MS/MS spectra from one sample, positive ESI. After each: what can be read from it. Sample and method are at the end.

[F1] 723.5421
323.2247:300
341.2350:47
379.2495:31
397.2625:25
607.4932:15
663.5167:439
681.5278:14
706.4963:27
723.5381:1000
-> Tentative formulas, best first: C42H75O9+ (score 0.11, explains 89%). It comes off at 535 s.

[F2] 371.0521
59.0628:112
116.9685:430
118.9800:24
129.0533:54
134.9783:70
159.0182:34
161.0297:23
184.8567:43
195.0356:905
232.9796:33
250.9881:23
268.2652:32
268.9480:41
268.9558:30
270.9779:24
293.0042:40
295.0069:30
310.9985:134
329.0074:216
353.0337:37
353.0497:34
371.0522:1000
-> Reads as metal adduct ion. Confidence 0.78. It comes off at 582 s.

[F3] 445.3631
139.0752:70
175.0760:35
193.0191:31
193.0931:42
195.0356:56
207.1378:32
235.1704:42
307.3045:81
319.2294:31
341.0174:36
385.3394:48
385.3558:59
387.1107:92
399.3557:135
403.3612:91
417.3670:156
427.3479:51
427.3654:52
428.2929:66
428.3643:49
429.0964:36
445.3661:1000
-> Tentative composition C29H49O3+. A better scan would help confirm this. It comes off at 552 s.

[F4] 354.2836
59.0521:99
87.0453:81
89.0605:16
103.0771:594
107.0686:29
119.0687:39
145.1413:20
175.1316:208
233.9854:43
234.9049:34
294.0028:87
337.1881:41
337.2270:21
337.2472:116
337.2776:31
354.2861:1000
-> Tentative composition C17H40NO6+. A better scan would help confirm this. It comes off at 585 s.

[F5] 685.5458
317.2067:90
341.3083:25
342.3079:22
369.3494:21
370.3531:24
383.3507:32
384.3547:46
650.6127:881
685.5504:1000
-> Tentative composition C45H74NaO3+. This ion alone may not settle the call. It comes off at 570 s.

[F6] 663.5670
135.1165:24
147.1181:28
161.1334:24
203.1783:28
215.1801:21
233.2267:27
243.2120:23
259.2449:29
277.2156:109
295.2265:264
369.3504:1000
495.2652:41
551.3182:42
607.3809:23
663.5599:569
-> Tentative formulas, best first: C45H75O3+ (score 0.56, explains 75%). Top candidate: [M+H]+ of C45H74O3. Assuming C45H75O3+: fragments: 369.3504 C27H45+, 295.2265 C18H31O3+, 277.2156 C18H29O2+. It comes off at 572 s.

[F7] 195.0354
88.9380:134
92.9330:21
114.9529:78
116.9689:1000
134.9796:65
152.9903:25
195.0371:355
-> Reads as inorganic or metal-containing ion. Confidence 0.80. It comes off at 552 s.

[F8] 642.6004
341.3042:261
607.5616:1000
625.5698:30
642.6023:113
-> Tentative composition C39H80NO5+. This ion alone may not settle the call. It comes off at 555 s.

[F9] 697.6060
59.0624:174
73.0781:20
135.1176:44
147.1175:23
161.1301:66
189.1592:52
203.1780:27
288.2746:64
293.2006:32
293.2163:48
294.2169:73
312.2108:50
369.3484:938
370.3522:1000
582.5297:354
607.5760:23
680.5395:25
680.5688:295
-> Tentative composition C41H81N2O6+. This ion alone may not settle the call. It comes off at 533 s.

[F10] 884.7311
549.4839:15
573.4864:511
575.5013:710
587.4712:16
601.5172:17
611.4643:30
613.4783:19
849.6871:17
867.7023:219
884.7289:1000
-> Tentative composition C55H98NO7+. It comes off at 576 s.
Peak assignments: 884.7289 = C55H98NO7+ precursor; 867.7023 = C55H95O7+ (loss of NH3); 611.4643 = C39H63O5+; 575.5013 = C37H67O4+; 573.4864 = C37H65O4+

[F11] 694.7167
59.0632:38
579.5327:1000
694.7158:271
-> Reads as inorganic or metal-containing ion. Confidence 0.80. It comes off at 566 s.

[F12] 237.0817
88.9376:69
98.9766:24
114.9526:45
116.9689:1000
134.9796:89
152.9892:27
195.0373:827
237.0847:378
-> Probably not a sample metabolite as such: calcium adduct ion, CaC8H21O3S+. Confidence 0.93. It comes off at 554 s.

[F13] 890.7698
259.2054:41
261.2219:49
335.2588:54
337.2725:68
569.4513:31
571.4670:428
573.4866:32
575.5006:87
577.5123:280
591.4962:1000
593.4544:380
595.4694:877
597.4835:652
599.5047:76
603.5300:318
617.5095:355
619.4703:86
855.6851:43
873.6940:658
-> Composition C55H104NO7+; not identified further. A better scan would help confirm this. It comes off at 574 s.

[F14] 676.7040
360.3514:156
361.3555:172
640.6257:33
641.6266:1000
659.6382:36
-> Reads as inorganic or metal-containing ion. Confidence 0.80. It comes off at 560 s.

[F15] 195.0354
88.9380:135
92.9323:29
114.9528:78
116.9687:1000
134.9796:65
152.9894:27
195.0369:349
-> Reads as inorganic or metal-containing ion. Confidence 0.80. It comes off at 580 s.

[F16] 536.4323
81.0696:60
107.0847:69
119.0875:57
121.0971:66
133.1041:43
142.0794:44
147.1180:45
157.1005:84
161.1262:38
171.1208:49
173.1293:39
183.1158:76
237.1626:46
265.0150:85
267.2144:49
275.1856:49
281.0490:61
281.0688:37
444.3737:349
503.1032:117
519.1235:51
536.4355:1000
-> Small ions: 147.1180 C11H15+. It comes off at 572 s.

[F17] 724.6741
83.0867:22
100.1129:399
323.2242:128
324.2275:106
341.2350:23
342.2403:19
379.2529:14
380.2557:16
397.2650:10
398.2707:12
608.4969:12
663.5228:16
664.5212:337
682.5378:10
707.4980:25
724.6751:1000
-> Small ions: 100.1129 C6H14N+, 83.0867 C6H11+. It comes off at 536 s.

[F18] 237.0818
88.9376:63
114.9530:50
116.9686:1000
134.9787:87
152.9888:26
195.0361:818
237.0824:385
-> Probably not a sample metabolite as such: calcium adduct ion, CaC8H21O3S+. Confidence 0.93. It comes off at 580 s.

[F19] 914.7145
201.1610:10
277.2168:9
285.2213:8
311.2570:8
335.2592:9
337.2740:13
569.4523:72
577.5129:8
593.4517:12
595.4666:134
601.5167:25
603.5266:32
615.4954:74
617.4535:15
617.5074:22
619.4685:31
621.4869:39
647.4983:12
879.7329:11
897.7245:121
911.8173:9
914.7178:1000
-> Composition C59H96NO6+; not identified further. Likely class: Glycerolipids. A better scan would help confirm this. Confidence 0.91. It comes off at 571 s.
Peak assignments: 914.7178 = C59H96NO6+ precursor; 621.4869 = C41H65O4+; 619.4685 = C41H63O4+; 617.4535 = C41H61O4+; 615.4954 = C39H67O5+; 601.5167 = C39H69O4+; 337.2740 = C21H37O3+; 335.2592 = C21H35O3+; 311.2570 = C19H35O3+; 285.2213 = C20H29O+; 277.2168 = C18H29O2+

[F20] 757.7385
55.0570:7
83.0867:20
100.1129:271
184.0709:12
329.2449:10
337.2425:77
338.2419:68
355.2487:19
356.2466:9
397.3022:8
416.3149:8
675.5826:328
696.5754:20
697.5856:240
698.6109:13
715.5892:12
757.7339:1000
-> Small ions: 100.1129 C6H14N+, 83.0867 C6H11+. It comes off at 560 s.

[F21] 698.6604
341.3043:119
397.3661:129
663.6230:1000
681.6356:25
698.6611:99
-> Composition C43H88NO5+; not identified further. A better scan would help confirm this. It comes off at 581 s.

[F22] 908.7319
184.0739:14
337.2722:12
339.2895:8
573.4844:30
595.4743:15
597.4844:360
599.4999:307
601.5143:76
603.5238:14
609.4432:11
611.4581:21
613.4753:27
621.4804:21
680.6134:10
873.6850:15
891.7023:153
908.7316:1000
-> C57H98NO7+; most likely C57H94O7 as [M+NH4]+. No structure assigned. Likely class: Glycerolipids. Confidence 0.97. It comes off at 567 s.
Peak assignments: 908.7316 = C57H98NO7+ precursor; 891.7023 = C57H95O7+ (loss of NH3); 599.4999 = C39H67O4+; 597.4844 = C39H65O4+; 595.4743 = C39H63O4+; 573.4844 = C37H65O4+

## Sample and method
Source: Homo sapiens
Method: positive mode QTOF
Clinical group: bipolar disorder (type I)
Material: fasted plasma
Title: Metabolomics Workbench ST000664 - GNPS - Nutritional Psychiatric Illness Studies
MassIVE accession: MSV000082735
